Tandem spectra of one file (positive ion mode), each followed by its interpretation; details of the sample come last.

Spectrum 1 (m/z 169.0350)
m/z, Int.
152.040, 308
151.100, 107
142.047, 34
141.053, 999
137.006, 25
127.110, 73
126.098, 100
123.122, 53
Ion formula C5H5N4O3+; adduct and structure open. A better scan would help confirm this. Much of the strong signal is not assigned to this ion. Retention 3.7 min.

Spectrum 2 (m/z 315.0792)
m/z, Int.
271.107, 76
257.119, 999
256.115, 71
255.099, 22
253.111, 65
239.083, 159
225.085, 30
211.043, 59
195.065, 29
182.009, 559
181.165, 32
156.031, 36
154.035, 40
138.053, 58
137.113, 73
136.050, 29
Tentative composition C10H16N2NaO8+. A better scan would help confirm this. Much of the strong signal is not assigned to this ion. Retention 3.7 min.

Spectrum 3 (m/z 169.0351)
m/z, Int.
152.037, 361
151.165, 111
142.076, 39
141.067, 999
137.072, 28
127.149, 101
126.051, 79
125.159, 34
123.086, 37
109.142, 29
Ion formula C5H5N4O3+; adduct and structure open. A better scan would help confirm this. Much of the strong signal is not assigned to this ion. Retention 3.7 min.

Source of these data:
Species: Homo sapiens
MS platform: LTQ Orbitrap Velos (Thermo Scientific)
Material: maternal plasma
Dataset: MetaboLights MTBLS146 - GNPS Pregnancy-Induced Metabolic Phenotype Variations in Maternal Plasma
Tags: Homo sapiens
